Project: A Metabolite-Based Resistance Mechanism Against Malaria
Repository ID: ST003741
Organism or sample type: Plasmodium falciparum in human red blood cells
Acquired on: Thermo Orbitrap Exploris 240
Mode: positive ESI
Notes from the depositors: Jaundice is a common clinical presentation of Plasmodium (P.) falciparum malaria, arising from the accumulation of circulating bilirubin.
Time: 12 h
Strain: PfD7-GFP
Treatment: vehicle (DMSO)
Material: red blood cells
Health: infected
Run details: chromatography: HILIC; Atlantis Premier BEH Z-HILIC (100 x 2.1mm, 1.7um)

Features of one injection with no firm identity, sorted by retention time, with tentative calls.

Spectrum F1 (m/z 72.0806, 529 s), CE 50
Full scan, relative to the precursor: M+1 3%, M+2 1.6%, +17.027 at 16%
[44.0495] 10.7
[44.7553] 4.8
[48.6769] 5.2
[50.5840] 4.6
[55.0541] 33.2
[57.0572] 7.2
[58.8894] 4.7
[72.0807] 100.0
Likely formula C4H9N ([M+H]+, ion C4H10N+).
Peak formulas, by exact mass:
44.0495 C2H6N+ (C2H4 lost)
55.0541 C4H7+ (NH3 lost)
72.0807 precursor
Possible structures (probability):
Pyrrolidine, C1CCNC1 as [M+H]+ (21%)
1-amino-2-methylpropan-2-ol, CC(C)(O)CN as [M+H-H2O]+ (5%)
something else (74%)

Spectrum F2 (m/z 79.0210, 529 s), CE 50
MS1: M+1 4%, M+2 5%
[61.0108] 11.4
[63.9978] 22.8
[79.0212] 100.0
C2H6OS, seen as [M+H]+; assigned to Dimethyl sulfoxide, C[S+](C)[O-].
Peak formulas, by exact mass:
61.0108 C2H5S+ (H2O lost)
79.0212 precursor
Possible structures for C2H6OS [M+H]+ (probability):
Dimethyl sulfoxide, C[S+](C)[O-] (90%)
something else (10%)

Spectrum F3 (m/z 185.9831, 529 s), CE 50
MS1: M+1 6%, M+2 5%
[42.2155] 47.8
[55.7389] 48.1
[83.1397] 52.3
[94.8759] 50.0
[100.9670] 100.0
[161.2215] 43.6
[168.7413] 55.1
Reads as inorganic or metal-containing ion. This scan alone may not settle the call.

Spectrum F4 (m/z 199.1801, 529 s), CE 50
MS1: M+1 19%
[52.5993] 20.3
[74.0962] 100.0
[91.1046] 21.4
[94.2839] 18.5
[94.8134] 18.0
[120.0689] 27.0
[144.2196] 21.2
Likely formula C11H22N2O ([M+H]+, ion C11H23N2O+). Much of the strong signal is not assigned to this ion.

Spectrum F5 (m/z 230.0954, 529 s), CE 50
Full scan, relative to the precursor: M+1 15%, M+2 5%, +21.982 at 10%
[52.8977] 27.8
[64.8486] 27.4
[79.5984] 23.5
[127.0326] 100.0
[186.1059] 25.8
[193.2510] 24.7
The ion is C9H16N3O2S+. Class: Carboxylic acids and derivatives.
Peak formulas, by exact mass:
127.0326 C5H7N2S+ (C4H9NO2 lost)
186.1059 C8H16N3S+ (CO2 lost)

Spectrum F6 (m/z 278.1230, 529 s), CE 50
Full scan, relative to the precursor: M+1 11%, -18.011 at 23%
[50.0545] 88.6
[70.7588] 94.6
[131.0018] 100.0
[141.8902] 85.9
The ion is C11H20NO7+. This scan alone may not settle the call. Much of the strong signal is not assigned to this ion.

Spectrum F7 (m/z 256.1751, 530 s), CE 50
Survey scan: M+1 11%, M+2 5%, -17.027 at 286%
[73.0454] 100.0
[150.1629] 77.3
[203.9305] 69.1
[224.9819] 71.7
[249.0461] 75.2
The ion is C10H26NO6+. This ion alone may not settle the call. Much of the strong signal is not assigned to this ion.

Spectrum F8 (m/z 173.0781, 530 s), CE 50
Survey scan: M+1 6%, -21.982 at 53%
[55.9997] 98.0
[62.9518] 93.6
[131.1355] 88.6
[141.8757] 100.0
The ion is C6H14NaO4+. This ion alone may not settle the call. Much of the strong signal is not assigned to this ion.

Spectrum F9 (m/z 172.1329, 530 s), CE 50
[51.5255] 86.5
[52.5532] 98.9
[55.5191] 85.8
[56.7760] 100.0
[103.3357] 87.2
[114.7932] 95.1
The ion is C9H18NO2+. This scan alone may not settle the call. Much of the strong signal is not assigned to this ion. The spectrum may be mixed.

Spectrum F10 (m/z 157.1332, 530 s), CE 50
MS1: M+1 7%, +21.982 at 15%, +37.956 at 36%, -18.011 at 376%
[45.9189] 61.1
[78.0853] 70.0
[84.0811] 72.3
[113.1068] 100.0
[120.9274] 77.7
Likely formula C8H16N2O ([M+H]+, ion C8H17N2O+). Much of the strong signal is not assigned to this ion.

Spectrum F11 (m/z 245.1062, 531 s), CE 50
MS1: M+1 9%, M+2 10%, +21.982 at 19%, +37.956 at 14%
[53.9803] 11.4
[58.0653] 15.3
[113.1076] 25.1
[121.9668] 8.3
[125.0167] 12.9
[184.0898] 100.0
The ion is C9H17N4O2S+. This scan alone may not settle the call.
Peak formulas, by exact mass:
58.0653 C3H8N+ (C6H9N3O2S lost)
113.1076 C6H13N2+ (C3H4N2O2S lost)
125.0167 C5H5N2S+ (C4H12N2O2 lost)
184.0898 C8H14N3S+ (CH3NO2 lost)

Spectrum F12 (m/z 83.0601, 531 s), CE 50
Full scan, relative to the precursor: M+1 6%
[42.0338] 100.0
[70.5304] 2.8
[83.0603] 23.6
The ion is C4H7N2+. This scan alone may not settle the call.
Peak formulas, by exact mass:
42.0338 C2H4N+ (C2H3N lost)
83.0603 precursor

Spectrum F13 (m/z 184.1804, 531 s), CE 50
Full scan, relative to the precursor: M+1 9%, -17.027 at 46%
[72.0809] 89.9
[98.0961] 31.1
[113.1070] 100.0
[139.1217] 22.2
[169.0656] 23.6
Likely formula C10H21N3 ([M+H]+, ion C10H22N3+).
Peak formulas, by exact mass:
72.0809 C4H10N+ (C6H12N2 lost)
98.0961 C6H12N+ (C4H10N2 lost)
113.1070 C6H13N2+ (C4H9N lost)

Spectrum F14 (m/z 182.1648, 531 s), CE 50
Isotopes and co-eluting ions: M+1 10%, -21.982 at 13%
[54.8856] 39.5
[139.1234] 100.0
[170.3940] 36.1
The ion is C10H20N3+. This scan alone may not settle the call.
Peak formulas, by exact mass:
139.1234 C8H15N2+ (C2H5N lost)

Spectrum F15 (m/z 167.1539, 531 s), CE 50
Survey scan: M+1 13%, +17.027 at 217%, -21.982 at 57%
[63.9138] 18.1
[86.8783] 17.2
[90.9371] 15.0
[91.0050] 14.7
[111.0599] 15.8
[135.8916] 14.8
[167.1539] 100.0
The ion is C10H19N2+. This scan alone may not settle the call.

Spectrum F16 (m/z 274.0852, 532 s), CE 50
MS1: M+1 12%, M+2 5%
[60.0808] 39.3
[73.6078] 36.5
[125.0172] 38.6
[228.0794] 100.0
Tentative composition C10H16N3O4S+.
Peak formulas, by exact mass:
60.0808 C3H10N+
125.0172 C5H5N2S+ (C5H11NO4 lost)
228.0794 C9H14N3O2S+ (CH2O2 lost)

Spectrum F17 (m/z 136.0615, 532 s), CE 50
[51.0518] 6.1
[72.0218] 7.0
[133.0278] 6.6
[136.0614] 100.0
Tentative composition C5H6N5+.

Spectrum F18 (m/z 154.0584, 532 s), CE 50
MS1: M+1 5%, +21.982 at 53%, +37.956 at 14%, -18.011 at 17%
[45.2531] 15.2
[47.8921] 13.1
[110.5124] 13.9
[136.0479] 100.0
The ion is C4H9N3NaO2+. This scan alone may not settle the call.
Peak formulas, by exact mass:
136.0479 C4H7N3NaO+ (H2O lost)
Possible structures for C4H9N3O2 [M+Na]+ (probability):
Creatine, CN(CC(=O)O)C(=N)N (14%)
3-Guanidinopropionic acid, NC(N)=NCCC(=O)O (4%)
something else (82%)

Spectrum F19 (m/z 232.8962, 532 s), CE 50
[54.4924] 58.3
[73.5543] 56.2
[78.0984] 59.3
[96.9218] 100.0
Probably not a sample metabolite as such: salt cluster ion, C2O2ClF3Na2K+. This scan alone may not settle the call.

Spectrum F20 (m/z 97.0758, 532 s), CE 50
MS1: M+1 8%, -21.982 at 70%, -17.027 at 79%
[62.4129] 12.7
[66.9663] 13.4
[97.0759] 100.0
The ion is C5H9N2+. This scan alone may not settle the call.

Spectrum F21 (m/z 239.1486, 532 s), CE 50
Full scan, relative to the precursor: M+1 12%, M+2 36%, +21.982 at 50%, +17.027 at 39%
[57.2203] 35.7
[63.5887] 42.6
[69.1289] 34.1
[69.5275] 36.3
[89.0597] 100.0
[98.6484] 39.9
The ion is C10H23O6+. This scan alone may not settle the call. Much of the strong signal is not assigned to this ion.

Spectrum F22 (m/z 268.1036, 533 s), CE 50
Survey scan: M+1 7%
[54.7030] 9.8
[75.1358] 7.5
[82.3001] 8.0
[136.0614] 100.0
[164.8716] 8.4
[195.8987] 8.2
The ion is C10H14N5O4+.
Peak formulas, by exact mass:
136.0614 C5H6N5+ (C5H8O4 lost)
Possible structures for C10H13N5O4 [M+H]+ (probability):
2-(hydroxymethyl)-5-(2-imino-1H-purin-9-yl)oxolane-3,4-diol, N=c1nc2c(c[nH]1)ncn2C1OC(CO)C(O)C1O (15%)
Adenosine, Nc1ncnc2c1ncn2C1OC(CO)C(O)C1O (5%)
2-(6-aminopurin-9-yl)oxane-3,4,5-triol, Nc1ncnc2c1ncn2C1OCC(O)C(O)C1O (4%)
something else (76%)

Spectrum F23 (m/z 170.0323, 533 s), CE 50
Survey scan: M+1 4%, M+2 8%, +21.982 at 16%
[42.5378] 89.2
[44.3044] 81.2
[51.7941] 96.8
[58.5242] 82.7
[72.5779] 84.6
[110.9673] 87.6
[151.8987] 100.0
The ion is C4H9KN3O2+. This ion alone may not settle the call. Much of the strong signal is not assigned to this ion.

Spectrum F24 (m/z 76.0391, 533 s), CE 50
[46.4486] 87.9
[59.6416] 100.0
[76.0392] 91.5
Tentative composition C2H6NO2+. This scan alone may not settle the call.

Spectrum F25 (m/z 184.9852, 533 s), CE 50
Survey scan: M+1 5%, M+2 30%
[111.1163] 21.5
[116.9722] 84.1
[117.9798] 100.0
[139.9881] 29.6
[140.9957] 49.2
Reads as inorganic or metal-containing ion. This scan alone may not settle the call.
